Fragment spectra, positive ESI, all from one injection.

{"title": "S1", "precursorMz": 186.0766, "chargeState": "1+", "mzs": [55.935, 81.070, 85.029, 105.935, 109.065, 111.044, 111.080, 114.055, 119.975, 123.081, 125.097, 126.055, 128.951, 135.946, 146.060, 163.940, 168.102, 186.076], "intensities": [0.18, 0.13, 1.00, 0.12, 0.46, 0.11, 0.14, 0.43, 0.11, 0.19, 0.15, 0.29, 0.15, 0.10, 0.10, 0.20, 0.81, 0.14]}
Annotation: Likely inorganic or metal-containing ion. A better scan would help confirm this. Observed at 139 s.

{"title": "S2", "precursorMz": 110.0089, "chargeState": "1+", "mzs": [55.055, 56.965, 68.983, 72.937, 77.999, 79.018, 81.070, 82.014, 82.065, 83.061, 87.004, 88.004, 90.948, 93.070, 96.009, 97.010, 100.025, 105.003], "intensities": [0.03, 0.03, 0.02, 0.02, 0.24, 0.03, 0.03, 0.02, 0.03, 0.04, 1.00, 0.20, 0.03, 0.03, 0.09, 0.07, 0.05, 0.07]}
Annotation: Probably not a sample metabolite as such: magnesium adduct ion, MgC3H4NO2+. Observed at 139 s.

{"title": "S3", "precursorMz": 143.1547, "chargeState": "1+", "mzs": [72.081, 79.018, 84.960, 85.029, 85.065, 85.076, 98.060, 98.097, 99.044, 100.112, 102.013, 102.971, 114.115, 115.119, 120.024, 121.966, 122.020, 143.155], "intensities": [0.18, 0.06, 0.59, 0.17, 0.07, 0.09, 0.05, 0.08, 0.15, 0.44, 0.08, 0.08, 1.00, 0.08, 0.36, 0.09, 0.08, 0.19], "annotation": ["C4H10N+ (loss of C4H9N)", "", "", "", "", "C4H9N2+ (loss of C4H10)", "", "C6H12N+ (loss of C2H7N)", "", "C6H14N+ (loss of C2H5N)", "", "", "", "", "", "", "", "C8H19N2+ (precursor)"]}
Annotation: Ion C8H19N2+, likely [M+H]+ of C8H18N2; structure open. Observed at 143 s.

{"title": "S4", "precursorMz": 201.1129, "chargeState": "1+", "mzs": [91.054, 93.070, 95.086, 97.065, 101.023, 109.102, 115.980, 119.086, 123.081, 128.951, 131.975, 137.097, 147.081, 155.107, 159.969, 165.091, 183.102, 201.113], "intensities": [0.17, 0.15, 0.33, 0.11, 0.27, 0.15, 0.14, 0.92, 0.11, 0.13, 0.27, 1.00, 0.13, 0.11, 0.10, 0.30, 0.15, 0.44], "annotation": ["C7H7+", "C7H9+", "C7H11+", "C6H9O+", "C4H5O3+", "C8H13+ (loss of C2H4O4)", "", "C9H11+ (loss of CH6O4)", "C8H11O+ (loss of C2H6O3)", "", "", "C9H13O+ (loss of CH2O2 + H2O)", "C10H11O+ (loss of 3 H2O)", "C9H15O2+ (loss of CH2O2)", "", "C10H13O2+ (loss of 2 H2O)", "C10H15O3+ (loss of H2O)", "C10H17O4+ (precursor)"]}
Annotation: Ion C10H17O4+, likely [M+H]+ of C10H16O4; structure open. Observed at 145 s.

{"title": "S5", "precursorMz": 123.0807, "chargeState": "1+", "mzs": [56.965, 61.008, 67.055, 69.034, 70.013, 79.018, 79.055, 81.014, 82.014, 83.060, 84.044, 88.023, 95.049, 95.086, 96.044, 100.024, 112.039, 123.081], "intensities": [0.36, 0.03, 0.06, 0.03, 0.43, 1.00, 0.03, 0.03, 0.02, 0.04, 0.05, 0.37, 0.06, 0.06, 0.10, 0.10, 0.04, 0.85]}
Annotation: Ion C8H11O+, likely [M+H]+ of C8H10O; structure open. Observed at 148 s.

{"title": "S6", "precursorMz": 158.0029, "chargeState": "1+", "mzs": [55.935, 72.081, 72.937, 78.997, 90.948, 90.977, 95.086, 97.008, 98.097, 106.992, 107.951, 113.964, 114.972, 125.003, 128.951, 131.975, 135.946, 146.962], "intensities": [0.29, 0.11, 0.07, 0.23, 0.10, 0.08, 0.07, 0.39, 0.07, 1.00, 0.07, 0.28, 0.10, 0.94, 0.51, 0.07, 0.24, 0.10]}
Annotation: Likely inorganic or metal-containing ion. A better scan would help confirm this. Observed at 149 s.

{"title": "S7", "precursorMz": 143.1546, "chargeState": "1+", "mzs": [72.081, 79.018, 84.960, 85.029, 85.065, 85.076, 98.097, 99.044, 100.112, 102.013, 102.970, 113.107, 114.115, 115.119, 120.024, 121.966, 122.020, 143.155], "intensities": [0.19, 0.08, 0.62, 0.15, 0.06, 0.09, 0.05, 0.14, 0.47, 0.07, 0.09, 0.05, 1.00, 0.08, 0.35, 0.10, 0.08, 0.14], "annotation": ["C4H10N+ (loss of C4H9N)", "", "", "", "", "C4H9N2+ (loss of C4H10)", "C6H12N+ (loss of C2H7N)", "", "C6H14N+ (loss of C2H5N)", "", "", "C6H13N2+ (loss of C2H6)", "", "", "", "", "", "C8H19N2+ (precursor)"]}
Annotation: Ion C8H19N2+, likely [M+H]+ of C8H18N2; structure open. Observed at 154 s.

{"title": "S8", "precursorMz": 169.0861, "chargeState": "1+", "mzs": [81.070, 93.070, 95.086, 100.112, 107.086, 109.065, 111.044, 111.081, 123.081, 124.112, 125.096, 125.108, 126.128, 127.076, 128.020, 140.131, 146.030, 169.086], "intensities": [0.36, 0.13, 0.16, 0.13, 0.13, 1.00, 0.37, 0.16, 0.57, 0.37, 0.16, 0.40, 0.16, 0.16, 0.16, 0.13, 0.21, 0.21], "annotation": ["C6H9+ (loss of C3H4O3)", "C7H9+ (loss of C2H4O3)", "C7H11+ (loss of C2H2O3)", "", "C8H11+ (loss of CH2O3)", "C7H9O+ (loss of C2H4O2)", "C6H7O2+ (loss of C3H6O)", "C7H11O+ (loss of C2H2O2)", "C8H11O+ (loss of CH2O2)", "", "C8H13O+ (loss of CO2)", "", "", "C7H11O2+ (loss of C2H2O)", "", "", "", "C9H13O3+ (precursor)"]}
Annotation: Ion C9H13O3+, likely [M+H]+ of C9H12O3; structure open. Observed at 156 s.
Ranked candidates for C9H12O3 [M+H]+: methylhexahydrophthalic anhydride, CC12CCCCC1C(=O)OC2=O: 0.20; CC12CCC(=O)C1CC(=O)OC2: 0.10; 3-methyl-2-(3-oxobutyl)-2H-furan-5-one, CC(=O)CCC1OC(=O)C=C1C: 0.04; not listed: 0.66

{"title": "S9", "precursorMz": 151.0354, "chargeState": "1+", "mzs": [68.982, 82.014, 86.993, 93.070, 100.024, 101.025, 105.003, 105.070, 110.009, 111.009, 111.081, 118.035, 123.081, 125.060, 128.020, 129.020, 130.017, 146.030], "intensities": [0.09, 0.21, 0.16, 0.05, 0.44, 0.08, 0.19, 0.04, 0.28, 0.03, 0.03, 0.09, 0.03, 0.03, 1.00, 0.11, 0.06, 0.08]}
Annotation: Probably not a sample metabolite as such: magnesium adduct ion, MgC5H7N2O2+. Observed at 163 s.

{"title": "S10", "precursorMz": 171.1857, "chargeState": "1+", "mzs": [69.070, 72.081, 83.086, 89.071, 89.940, 93.070, 100.112, 107.086, 109.101, 111.081, 113.107, 125.096, 130.967, 142.147, 143.150, 148.977, 150.014, 171.186], "intensities": [0.07, 0.08, 0.09, 0.07, 0.06, 0.07, 0.83, 0.08, 0.09, 0.21, 0.25, 0.12, 0.19, 1.00, 0.11, 0.19, 0.06, 0.19], "annotation": ["C5H9+", "C4H10N+ (loss of C6H13N)", "C6H11+ (loss of C4H12N2)", "", "", "C7H9+ (loss of C3H14N2)", "C6H14N+ (loss of C4H9N)", "", "", "", "C6H13N2+ (loss of C4H10)", "", "", "", "", "", "", "C10H23N2+ (precursor)"]}
Annotation: Ion C10H23N2+, likely [M+H]+ of C10H22N2; structure open. Observed at 163 s.
Ranked candidates for C10H22N2 [M+H]+: N,N,N',N'-tetraethylethene-1,2-diamine, CCN(C=CN(CC)CC)CC: 0.17; not listed: 0.83

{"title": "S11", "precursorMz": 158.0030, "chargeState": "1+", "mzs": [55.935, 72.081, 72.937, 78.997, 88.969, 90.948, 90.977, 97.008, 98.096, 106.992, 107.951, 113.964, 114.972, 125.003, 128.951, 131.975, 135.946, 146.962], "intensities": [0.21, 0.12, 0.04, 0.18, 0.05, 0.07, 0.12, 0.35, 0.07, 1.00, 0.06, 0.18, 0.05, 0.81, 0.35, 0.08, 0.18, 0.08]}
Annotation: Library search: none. Formula: undetermined. Observed at 164 s.

{"title": "S12", "precursorMz": 171.1858, "chargeState": "1+", "mzs": [72.045, 72.081, 83.086, 86.097, 88.953, 89.071, 100.112, 101.116, 109.101, 111.081, 113.107, 125.097, 128.144, 130.967, 142.147, 143.150, 148.977, 171.186], "intensities": [0.05, 0.10, 0.05, 0.05, 0.04, 0.07, 0.81, 0.06, 0.04, 0.08, 0.26, 0.06, 0.04, 0.12, 1.00, 0.10, 0.14, 0.18], "annotation": ["", "C4H10N+ (loss of C6H13N)", "C6H11+ (loss of C4H12N2)", "C5H12N+ (loss of C5H11N)", "", "", "C6H14N+ (loss of C4H9N)", "", "", "", "C6H13N2+ (loss of C4H10)", "", "C8H18N+ (loss of C2H5N)", "", "", "", "", "C10H23N2+ (precursor)"]}
Annotation: Ion C10H23N2+, likely [M+H]+ of C10H22N2; structure open. Observed at 175 s.
Ranked candidates for C10H22N2 [M+H]+: N,N,N',N'-tetraethylethene-1,2-diamine, CCN(C=CN(CC)CC)CC: 0.17; not listed: 0.83

{"title": "S13", "precursorMz": 143.1546, "chargeState": "1+", "mzs": [72.081, 79.018, 84.960, 85.029, 85.076, 97.008, 98.097, 99.044, 100.112, 102.013, 102.970, 113.107, 114.115, 115.119, 120.024, 121.966, 122.020, 143.155], "intensities": [0.19, 0.09, 0.45, 0.12, 0.10, 0.05, 0.07, 0.10, 0.53, 0.05, 0.04, 0.04, 1.00, 0.08, 0.27, 0.18, 0.08, 0.16], "annotation": ["C4H10N+ (loss of C4H9N)", "", "", "", "C4H9N2+ (loss of C4H10)", "", "C6H12N+ (loss of C2H7N)", "", "C6H14N+ (loss of C2H5N)", "", "", "C6H13N2+ (loss of C2H6)", "", "", "", "", "", "C8H19N2+ (precursor)"]}
Annotation: Ion C8H19N2+, likely [M+H]+ of C8H18N2; structure open. Observed at 177 s.

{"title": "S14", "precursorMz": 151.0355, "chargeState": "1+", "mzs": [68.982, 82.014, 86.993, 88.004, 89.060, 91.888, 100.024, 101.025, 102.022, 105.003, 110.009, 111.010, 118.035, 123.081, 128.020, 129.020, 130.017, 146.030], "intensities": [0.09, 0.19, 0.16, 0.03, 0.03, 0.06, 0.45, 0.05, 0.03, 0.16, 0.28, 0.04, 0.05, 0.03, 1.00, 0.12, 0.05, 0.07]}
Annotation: Probably not a sample metabolite as such: magnesium adduct ion, MgC5H7N2O2+. Observed at 178 s.

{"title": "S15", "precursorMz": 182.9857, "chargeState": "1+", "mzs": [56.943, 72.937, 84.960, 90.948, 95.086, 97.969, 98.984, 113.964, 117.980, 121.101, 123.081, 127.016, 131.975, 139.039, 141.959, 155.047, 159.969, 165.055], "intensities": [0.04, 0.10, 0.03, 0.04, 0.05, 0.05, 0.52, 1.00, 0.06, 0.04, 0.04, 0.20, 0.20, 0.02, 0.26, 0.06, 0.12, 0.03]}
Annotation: Likely inorganic or metal-containing ion. Observed at 180 s.

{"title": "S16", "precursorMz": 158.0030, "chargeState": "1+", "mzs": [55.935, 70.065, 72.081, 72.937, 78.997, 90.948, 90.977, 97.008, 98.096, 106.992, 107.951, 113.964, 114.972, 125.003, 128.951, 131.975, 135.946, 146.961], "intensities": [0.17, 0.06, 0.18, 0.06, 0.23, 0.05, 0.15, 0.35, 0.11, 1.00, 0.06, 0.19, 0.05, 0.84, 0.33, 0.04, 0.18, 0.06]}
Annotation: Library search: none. Formula: undetermined. Observed at 182 s.

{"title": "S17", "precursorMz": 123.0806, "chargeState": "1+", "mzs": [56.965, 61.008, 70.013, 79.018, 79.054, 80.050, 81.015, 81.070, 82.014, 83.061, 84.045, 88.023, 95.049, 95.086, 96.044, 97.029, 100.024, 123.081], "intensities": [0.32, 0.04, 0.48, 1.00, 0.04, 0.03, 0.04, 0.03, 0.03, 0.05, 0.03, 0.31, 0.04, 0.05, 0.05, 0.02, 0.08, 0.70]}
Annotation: Ion C8H11O+, likely [M+H]+ of C8H10O; structure open. Observed at 184 s.

{"title": "S18", "precursorMz": 171.1857, "chargeState": "1+", "mzs": [72.045, 72.081, 86.097, 88.953, 89.071, 100.112, 101.116, 109.101, 111.081, 113.107, 125.096, 128.144, 130.967, 141.139, 142.147, 143.150, 148.977, 171.186], "intensities": [0.06, 0.10, 0.06, 0.06, 0.07, 0.83, 0.06, 0.05, 0.08, 0.28, 0.05, 0.06, 0.13, 0.04, 1.00, 0.09, 0.17, 0.18], "annotation": ["", "C4H10N+ (loss of C6H13N)", "C5H12N+ (loss of C5H11N)", "", "", "C6H14N+ (loss of C4H9N)", "", "", "", "C6H13N2+ (loss of C4H10)", "", "C8H18N+ (loss of C2H5N)", "", "C8H17N2+ (loss of C2H6)", "", "", "", "C10H23N2+ (precursor)"]}
Annotation: Ion C10H23N2+, likely [M+H]+ of C10H22N2; structure open. Observed at 186 s.
Ranked candidates for C10H22N2 [M+H]+: N,N,N',N'-tetraethylethene-1,2-diamine, CCN(C=CN(CC)CC)CC: 0.17; not listed: 0.83

{"title": "S19", "precursorMz": 143.1546, "chargeState": "1+", "mzs": [70.013, 72.081, 79.018, 84.960, 85.028, 85.076, 97.008, 98.060, 98.097, 99.044, 100.112, 102.013, 114.115, 115.119, 120.024, 121.966, 122.020, 143.155], "intensities": [0.06, 0.25, 0.11, 0.31, 0.10, 0.08, 0.05, 0.06, 0.09, 0.08, 0.52, 0.06, 1.00, 0.08, 0.26, 0.17, 0.06, 0.15], "annotation": ["", "C4H10N+ (loss of C4H9N)", "", "", "", "C4H9N2+ (loss of C4H10)", "", "", "C6H12N+ (loss of C2H7N)", "", "C6H14N+ (loss of C2H5N)", "", "", "", "", "", "", "C8H19N2+ (precursor)"]}
Annotation: Ion C8H19N2+, likely [M+H]+ of C8H18N2; structure open. Observed at 188 s.

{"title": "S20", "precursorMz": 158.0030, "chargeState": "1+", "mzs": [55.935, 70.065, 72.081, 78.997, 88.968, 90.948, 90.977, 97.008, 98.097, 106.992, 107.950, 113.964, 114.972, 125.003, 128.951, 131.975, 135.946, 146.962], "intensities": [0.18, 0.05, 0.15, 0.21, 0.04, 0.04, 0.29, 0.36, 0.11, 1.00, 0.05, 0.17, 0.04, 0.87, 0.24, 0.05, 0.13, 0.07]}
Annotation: Likely inorganic or metal-containing ion. A better scan would help confirm this. Observed at 195 s.

{"title": "S21", "precursorMz": 171.1858, "chargeState": "1+", "mzs": [72.081, 83.086, 86.097, 88.953, 89.071, 89.940, 100.112, 101.116, 109.101, 111.081, 113.107, 128.144, 130.008, 130.967, 142.147, 143.150, 148.977, 171.186], "intensities": [0.07, 0.04, 0.05, 0.03, 0.05, 0.04, 0.66, 0.03, 0.04, 0.06, 0.25, 0.03, 0.04, 0.10, 1.00, 0.09, 0.09, 0.14], "annotation": ["C4H10N+ (loss of C6H13N)", "", "C5H12N+ (loss of C5H11N)", "", "", "", "C6H14N+ (loss of C4H9N)", "", "", "", "C6H13N2+ (loss of C4H10)", "", "", "", "", "", "", "C10H23N2+ (precursor)"]}
Annotation: Ion C10H23N2+, likely [M+H]+ of C10H22N2; structure open. Observed at 197 s.
Ranked candidates for C10H22N2 [M+H]+: N,N,N',N'-tetraethylethene-1,2-diamine, CCN(C=CN(CC)CC)CC: 0.17; not listed: 0.83

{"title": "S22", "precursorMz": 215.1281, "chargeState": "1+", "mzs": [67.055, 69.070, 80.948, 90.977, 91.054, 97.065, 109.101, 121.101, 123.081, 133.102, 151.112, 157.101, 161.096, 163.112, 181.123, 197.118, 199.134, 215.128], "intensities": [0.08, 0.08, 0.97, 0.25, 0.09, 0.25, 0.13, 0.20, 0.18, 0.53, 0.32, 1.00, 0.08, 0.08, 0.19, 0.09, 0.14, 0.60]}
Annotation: Tentative composition C11H19O4+. Observed at 197 s.

{"title": "S23", "precursorMz": 143.1547, "chargeState": "1+", "mzs": [72.081, 79.018, 84.960, 85.029, 85.076, 86.097, 98.097, 99.044, 100.112, 102.013, 103.956, 113.108, 114.115, 115.119, 120.024, 121.966, 122.019, 143.155], "intensities": [0.24, 0.12, 0.32, 0.08, 0.08, 0.04, 0.09, 0.08, 0.52, 0.05, 0.04, 0.04, 1.00, 0.05, 0.22, 0.15, 0.06, 0.16], "annotation": ["C4H10N+ (loss of C4H9N)", "", "", "", "C4H9N2+ (loss of C4H10)", "C5H12N+ (loss of C3H7N)", "C6H12N+ (loss of C2H7N)", "", "C6H14N+ (loss of C2H5N)", "", "", "", "", "", "", "", "", "C8H19N2+ (precursor)"]}
Annotation: Ion C8H19N2+, likely [M+H]+ of C8H18N2; structure open. Observed at 199 s.

{"title": "S24", "precursorMz": 287.1856, "chargeState": "1+", "mzs": [60.081, 85.029, 86.032, 90.977, 95.049, 107.086, 111.081, 123.081, 125.097, 141.092, 165.128, 201.113, 203.071, 220.934, 227.128, 229.144, 269.175, 271.113], "intensities": [0.12, 1.00, 0.09, 0.11, 0.03, 0.03, 0.02, 0.02, 0.02, 0.03, 0.03, 0.03, 0.09, 0.03, 0.07, 0.04, 0.04, 0.05], "annotation": ["", "C4H5O2+", "", "", "", "", "", "", "", "", "", "", "", "", "C12H19O4+ (loss of C3H8O)", "C12H21O4+ (loss of C3H6O)", "", ""]}
Annotation: Ion C15H27O5+, likely [M+H]+ of C15H26O5; structure open. A better scan would help confirm this. Observed at 199 s.

{"title": "S25", "precursorMz": 171.1858, "chargeState": "1+", "mzs": [72.045, 72.081, 86.097, 89.071, 100.112, 101.116, 111.081, 113.108, 122.020, 125.097, 128.144, 130.008, 130.967, 142.147, 143.150, 148.977, 150.014, 171.186], "intensities": [0.05, 0.08, 0.07, 0.05, 0.76, 0.05, 0.04, 0.26, 0.04, 0.04, 0.08, 0.04, 0.09, 1.00, 0.08, 0.09, 0.05, 0.18], "annotation": ["", "C4H10N+ (loss of C6H13N)", "C5H12N+ (loss of C5H11N)", "", "C6H14N+ (loss of C4H9N)", "", "", "C6H13N2+ (loss of C4H10)", "", "", "C8H18N+ (loss of C2H5N)", "", "", "", "", "", "", "C10H23N2+ (precursor)"]}
Annotation: Ion C10H23N2+, likely [M+H]+ of C10H22N2; structure open. Observed at 210 s.
Ranked candidates for C10H22N2 [M+H]+: N,N,N',N'-tetraethylethene-1,2-diamine, CCN(C=CN(CC)CC)CC: 0.17; not listed: 0.83

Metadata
Organism or sample type: Homo sapiens
MS platform: Q Exactive
Study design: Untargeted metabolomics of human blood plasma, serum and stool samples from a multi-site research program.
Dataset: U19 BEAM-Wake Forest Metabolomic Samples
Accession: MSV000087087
